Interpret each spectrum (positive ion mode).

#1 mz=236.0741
141.001 / 0.17 C6H5O2S+ loss of C6H9N
186.806 / 0.09
208.735 / 0.08
219.048 / 1.00 C12H11O2S+ loss of NH3
Assignment: Ion formula C12H14NO2S+; adduct and structure open. It comes off at 9.6 min. CE 30.

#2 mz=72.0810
53.039 / 0.02
55.055 / 0.50 C4H7+ loss of NH3
57.058 / 0.17
72.081 / 1.00 precursor
Assignment: Ion formula C4H10N+; adduct and structure open. May be an in-source fragment. It comes off at 9.6 min. CE 30.

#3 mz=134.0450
51.354 / 0.04
74.024 / 1.00 C2H4NO2+ loss of C2H4O2
79.530 / 0.04
88.039 / 0.78 C3H6NO2+ loss of CH2O2
104.374 / 0.05
116.035 / 0.08 C4H6NO3+ loss of H2O
131.596 / 0.05
Assignment: [M+H]+ of C4H7NO4: Aspartic acid, NC(CC(=O)O)C(=O)O. Likely class: Carboxylic acids and derivatives. It comes off at 9.6 min. CE 30.
Possible structures for C4H7NO4 [M+H]+ (probability): Aspartic acid, NC(CC(=O)O)C(=O)O, p=97% | other, p=3%

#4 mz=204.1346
84.081 / 0.37 C5H10N+ loss of C3H8N2O3
130.086 / 0.06 C6H12NO2+ loss of C2H6N2O
141.102 / 1.00 C7H13N2O+ loss of CH5NO2
147.113 / 0.03
204.135 / 0.31 precursor
Assignment: Tentatively N(6)-glycyl-lysine, NCC(=O)NCCCCC(N)C(=O)O (C8H17N3O3, [M+H]+). Likely class: Carboxylic acids and derivatives. It comes off at 9.6 min. CE 30.
Possible structures for C8H17N3O3 [M+H]+ (probability): N(6)-glycyl-lysine, NCC(=O)NCCCCC(N)C(=O)O, p=51% | other, p=49%

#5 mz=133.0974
70.065 / 1.00 C4H8N+ loss of CH5NO2
74.023 / 0.08 C2H4NO2+ loss of C3H9N
87.055 / 0.09 C3H7N2O+ loss of C2H6O
87.885 / 0.07
116.071 / 0.53 C5H10NO2+ loss of NH3
Assignment: Likely Ornithine, NCCCC(N)C(=O)O (C5H12N2O2, [M+H]+). Likely class: Carboxylic acids and derivatives. It comes off at 9.6 min. CE 30.
Possible structures for C5H12N2O2 [M+H]+ (probability): Ornithine, NCCCC(N)C(=O)O, p=82% | other, p=18%

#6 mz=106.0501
60.045 / 1.00 C2H6NO+ loss of CH2O2
64.928 / 0.07
81.541 / 0.03
88.039 / 0.20 C3H6NO2+ loss of H2O
Assignment: Tentatively SERINE, NC(CO)C(=O)O (C3H7NO3, [M+H]+). Likely class: Carboxylic acids and derivatives. It comes off at 9.6 min. CE 30.
Possible structures for C3H7NO3 [M+H]+ (probability): SERINE, NC(CO)C(=O)O, p=62% | other, p=38%

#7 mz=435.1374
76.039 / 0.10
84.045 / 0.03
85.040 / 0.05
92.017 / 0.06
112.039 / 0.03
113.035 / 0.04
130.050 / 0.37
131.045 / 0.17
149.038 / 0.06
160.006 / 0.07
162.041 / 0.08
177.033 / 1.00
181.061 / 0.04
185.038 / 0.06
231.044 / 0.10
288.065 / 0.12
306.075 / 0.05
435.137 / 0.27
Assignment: Tentative formulas, best first: C16H27N4O6S2+ 0.64. The first would be C16H26N4O6S2 as [M+H]+. Assuming C16H27N4O6S2+: peaks explained: 306.075 C10H16N3O6S+, 288.065 C10H14N3O5S+, 181.061 C8H9N2O3+, 160.006 C5H6NO3S+, 131.045 C4H7N2O3+, 130.050 C5H8NO3+, 92.017 C2H6NOS+, 85.040 C3H5N2O+, 76.039 C2H6NO2+. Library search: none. It comes off at 9.6 min. CE 30.

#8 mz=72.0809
55.055 / 0.51 C4H7+ loss of NH3
57.058 / 0.18
72.081 / 1.00 precursor
Assignment: Ion formula C4H10N+; adduct and structure open. May be an in-source fragment. It comes off at 9.6 min. CE 30.

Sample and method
Species: Arabidopsis thaliana
MS platform: Thermo Q Exactive HF hybrid Orbitrap
Sample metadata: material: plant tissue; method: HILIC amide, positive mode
Project: Arabidopsis Nit1 knockout metabolomics
